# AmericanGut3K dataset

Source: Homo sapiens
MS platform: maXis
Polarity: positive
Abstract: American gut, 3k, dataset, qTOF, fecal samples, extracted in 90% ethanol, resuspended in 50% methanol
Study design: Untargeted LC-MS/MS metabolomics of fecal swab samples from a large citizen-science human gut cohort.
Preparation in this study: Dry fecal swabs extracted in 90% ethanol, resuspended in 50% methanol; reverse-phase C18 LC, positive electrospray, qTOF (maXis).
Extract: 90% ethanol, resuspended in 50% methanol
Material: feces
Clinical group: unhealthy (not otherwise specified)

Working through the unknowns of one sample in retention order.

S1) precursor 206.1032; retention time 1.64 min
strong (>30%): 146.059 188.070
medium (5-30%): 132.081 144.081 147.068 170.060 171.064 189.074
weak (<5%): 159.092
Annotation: By mass alone: 144.081 C10H10N+.

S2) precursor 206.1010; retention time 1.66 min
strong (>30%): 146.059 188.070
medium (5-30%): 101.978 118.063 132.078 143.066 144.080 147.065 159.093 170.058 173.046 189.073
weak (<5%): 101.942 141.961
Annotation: [M+H]+ of C11H12N2O2, probably Tryptophan, NC(Cc1c[nH]c2ccccc12)C(=O)O. Class: Indoles and derivatives. The selected precursor is its M+1 isotope peak.

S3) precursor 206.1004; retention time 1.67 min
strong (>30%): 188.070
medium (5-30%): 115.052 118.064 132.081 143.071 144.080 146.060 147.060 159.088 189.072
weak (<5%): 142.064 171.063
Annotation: [M+H]+ of C11H12N2O2, probably Tryptophan, NC(Cc1c[nH]c2ccccc12)C(=O)O. Class: Indoles and derivatives. The selected precursor is its M+1 isotope peak.

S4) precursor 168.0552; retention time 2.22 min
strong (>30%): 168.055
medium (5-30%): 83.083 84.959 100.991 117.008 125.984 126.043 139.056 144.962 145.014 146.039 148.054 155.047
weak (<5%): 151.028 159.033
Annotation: Mass differences fit NH3 to 151.028.

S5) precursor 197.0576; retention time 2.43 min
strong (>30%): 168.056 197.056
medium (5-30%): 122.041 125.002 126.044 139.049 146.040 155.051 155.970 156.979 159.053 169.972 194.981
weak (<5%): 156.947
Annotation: Best ion formula, uncertain: C11H10NaO2+. This ion alone may not settle the call.

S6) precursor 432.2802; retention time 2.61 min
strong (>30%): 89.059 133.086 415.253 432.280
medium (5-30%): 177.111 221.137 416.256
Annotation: [M+NH4]+ of C18H38O10, probably Nonaethylene glycol, OCCOCCOCCOCCOCCOCCOCCOCCOCCO. Class: Organooxygen compounds.
Fragment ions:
- 89.059 C4H9O2+ from *CCOCCO
- 133.086 C6H13O3+ from *CCOCCOCCO
- 177.111 C8H17O4+ from *CCOCCOCCOCCO
- 221.137 C10H21O5+ from *CCOCCOCCOCCOCCO
- 415.253 C18H39O10+
- 432.280 C18H42NO10+ (precursor)
Chance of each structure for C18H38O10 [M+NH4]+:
- Nonaethylene glycol, OCCOCCOCCOCCOCCOCCOCCOCCOCCO, p=0.87
- other, p=0.13

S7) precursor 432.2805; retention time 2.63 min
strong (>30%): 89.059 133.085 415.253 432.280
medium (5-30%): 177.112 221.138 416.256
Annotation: [M+NH4]+ of C18H38O10, probably Nonaethylene glycol, OCCOCCOCCOCCOCCOCCOCCOCCOCCO.
Fragment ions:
- 89.059 C4H9O2+ from *CCOCCO
- 133.085 C6H13O3+ from *CCOCCOCCO
- 177.112 C8H17O4+ from *CCOCCOCCOCCO
- 221.138 C10H21O5+ from *CCOCCOCCOCCOCCO
- 415.253 C18H39O10+
- 432.280 C18H42NO10+ (precursor)
Chance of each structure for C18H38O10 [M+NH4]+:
- Nonaethylene glycol, OCCOCCOCCOCCOCCOCCOCCOCCOCCO, p=0.87
- other, p=0.13

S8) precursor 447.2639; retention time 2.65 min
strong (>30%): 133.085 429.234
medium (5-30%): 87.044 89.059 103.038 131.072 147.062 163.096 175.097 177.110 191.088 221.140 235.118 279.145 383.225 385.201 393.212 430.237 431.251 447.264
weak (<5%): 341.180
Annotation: By mass alone: 103.038 C4H7O3+, 89.059 C4H9O2+, 87.044 C4H7O2+. Often a marker: 89.059 (polyethylene glycol unit); isomers are possible.

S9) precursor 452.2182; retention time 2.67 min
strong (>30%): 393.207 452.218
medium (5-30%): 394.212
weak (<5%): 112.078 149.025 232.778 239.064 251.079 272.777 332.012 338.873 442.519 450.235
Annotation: Formula candidates: C25H30N3O5+ (score 0.19, explains 51%).

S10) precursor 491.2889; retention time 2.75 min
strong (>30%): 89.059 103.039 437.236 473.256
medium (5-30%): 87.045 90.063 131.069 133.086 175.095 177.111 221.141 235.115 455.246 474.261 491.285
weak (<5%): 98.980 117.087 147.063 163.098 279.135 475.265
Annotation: Best ion formula, uncertain: C28H44O5P+. This spectrum alone may not be enough to confirm it.

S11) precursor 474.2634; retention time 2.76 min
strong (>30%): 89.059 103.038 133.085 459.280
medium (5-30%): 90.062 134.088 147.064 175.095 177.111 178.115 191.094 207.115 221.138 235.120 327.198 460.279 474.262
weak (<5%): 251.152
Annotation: By mass alone: 103.038 C4H7O3+, 89.059 C4H9O2+. Often a marker: 89.059 (polyethylene glycol unit); isomers are possible.

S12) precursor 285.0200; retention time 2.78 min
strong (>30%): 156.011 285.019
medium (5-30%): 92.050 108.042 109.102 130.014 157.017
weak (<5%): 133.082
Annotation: [M+H]+ of C10H9ClN4O2S; probably Sulfachloropyridazine, Nc1ccc(S(=O)(=O)Nc2ccc(Cl)nn2)cc1 or a near isomer. A better scan would help confirm this.
Fragment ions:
- 108.042 C4H4N4+•
- 156.011 C6H6NO2S+
- 157.017 C4H5N4OS+
- 285.019 C10H10ClN4O2S+ (precursor)
Chance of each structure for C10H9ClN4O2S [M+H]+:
- Sulfaclozine, Nc1ccc(S(=O)(=O)Nc2cncc(Cl)n2)cc1, p=0.30
- Sulfachloropyridazine, Nc1ccc(S(=O)(=O)Nc2ccc(Cl)nn2)cc1, p=0.23
- sulfachlorpyrazine, Nc1ccc(S(=O)(=O)Nc2cnc(Cl)cn2)cc1, p=0.03
- other, p=0.44

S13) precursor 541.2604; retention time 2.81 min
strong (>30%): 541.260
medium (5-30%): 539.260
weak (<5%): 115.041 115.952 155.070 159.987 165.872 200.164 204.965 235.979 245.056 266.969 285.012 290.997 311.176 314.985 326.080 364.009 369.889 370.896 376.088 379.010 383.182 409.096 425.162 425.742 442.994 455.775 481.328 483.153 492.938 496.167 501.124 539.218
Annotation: Best ion formula, uncertain: C22H46KO12+. A better scan would help confirm this.

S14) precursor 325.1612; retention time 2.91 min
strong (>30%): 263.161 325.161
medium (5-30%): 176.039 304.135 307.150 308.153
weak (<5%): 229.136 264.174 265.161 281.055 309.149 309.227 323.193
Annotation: Best ion formula, uncertain: C15H26NaO6+.
Fragment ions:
- 263.161 C14H24NaO3+
- 307.150 C15H24NaO5+
- 325.161 C15H26NaO6+ (precursor)

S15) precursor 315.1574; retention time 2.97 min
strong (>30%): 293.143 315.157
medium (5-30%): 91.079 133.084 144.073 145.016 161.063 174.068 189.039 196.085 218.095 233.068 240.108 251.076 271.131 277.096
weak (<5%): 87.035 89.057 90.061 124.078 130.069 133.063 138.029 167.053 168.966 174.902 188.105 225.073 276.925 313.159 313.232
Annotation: Best ion formula, uncertain: C19H23O4+. A better scan would help confirm this.

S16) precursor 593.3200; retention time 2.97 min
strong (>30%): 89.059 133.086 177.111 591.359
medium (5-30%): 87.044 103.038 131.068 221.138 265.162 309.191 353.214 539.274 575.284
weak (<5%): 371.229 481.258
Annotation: By mass alone: 103.038 C4H7O3+, 89.059 C4H9O2+, 87.044 C4H7O2+. Often a marker: 89.059 (polyethylene glycol unit); isomers are possible.
